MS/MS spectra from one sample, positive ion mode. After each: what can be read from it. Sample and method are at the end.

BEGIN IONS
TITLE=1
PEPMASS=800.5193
184.0729 1
595.4733 2
617.4526 11
741.4460 13 C41H67NaO8P+ loss of C3H9N
800.5203 100 C44H76NNaO8P+ (precursor)
END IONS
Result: A weak lead: PC 36:6, C44H76NO8P, [M+Na]+. Retention 5.4 min.

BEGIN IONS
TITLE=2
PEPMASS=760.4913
184.0727 5 C5H15NO4P+
575.5032 7 C37H67O4+ loss of C6H4NO4P
619.4718 83 C41H63O4+ loss of C2H8NO4P
702.5579 5
760.4921 100 C43H71NO8P+ (precursor)
END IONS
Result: Tentative composition C43H71NO8P+. Class: Glycerophospholipids. Retention 5.3 min.

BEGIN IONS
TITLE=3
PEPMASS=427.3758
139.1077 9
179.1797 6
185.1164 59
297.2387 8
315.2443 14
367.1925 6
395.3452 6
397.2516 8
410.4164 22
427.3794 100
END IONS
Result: Tentative composition C26H51O4+. Retention 5.5 min.

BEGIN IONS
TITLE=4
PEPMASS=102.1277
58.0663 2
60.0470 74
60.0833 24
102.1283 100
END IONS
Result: Tentative composition C6H16N+. Retention 5.3 min.

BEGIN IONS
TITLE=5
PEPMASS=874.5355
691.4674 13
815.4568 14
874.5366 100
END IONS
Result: Tentative composition C43H82NNaO13P+. Another ion of the same compound would help confirm this. Retention 5.3 min.

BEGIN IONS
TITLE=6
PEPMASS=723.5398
71.0624 1
540.4746 13
664.4655 21 C36H68NNaO6P+ loss of C3H9N
723.5386 100 C39H77N2NaO6P+ (precursor)
END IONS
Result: A weak lead: SM 34:2;O2, C39H77N2O6P, [M+Na]+. Retention 5.4 min.

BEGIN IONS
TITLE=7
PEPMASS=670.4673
119.0856 21 C9H11+
519.3681 5 C31H51O6+ loss of C9H13NO
533.3663 4
653.4407 100 C40H61O7+ loss of NH3
670.4667 49 C40H64NO7+ (precursor)
END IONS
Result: Likely formula C40H60O7 ([M+NH4]+, ion C40H64NO7+). Retention 5.4 min.
Structure candidates for C40H60O7 [M+NH4]+, most likely first: CCCCCCCCCCCCCCCCCC(=O)OCC(O)C1OC(c2ccc(C)cc2)OC2COC(c3ccc(C)cc3)OC21: 0.30; CCCCCCCCCCCCCCCCCC(=O)OCC(O)C1OC(c2ccc(C)c(C)c2)OC2COC(c3ccccc3)OC21 (in silico): 0.03; CCCCCCCCCCCCCCCC(=O)OCC(O)C1OC(c2ccc(CC)cc2)OC2COC(c3ccc(CC)cc3)OC21 (in silico): 0.03; none of these: 0.64

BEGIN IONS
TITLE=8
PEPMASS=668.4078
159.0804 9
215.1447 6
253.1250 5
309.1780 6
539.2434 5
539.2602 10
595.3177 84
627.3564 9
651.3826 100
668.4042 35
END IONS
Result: Neutral losses: NH3 to 651.3826. Formula candidates: C34H58N3O10+ 0.17. Retention 5.3 min.

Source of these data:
Run type: pooled QC
Method: positive mode
Project: Metabolomics Workbench ST000753 - GNPS - Comparison of the metabolome and lipidome of wild type and mdx/mTR mice
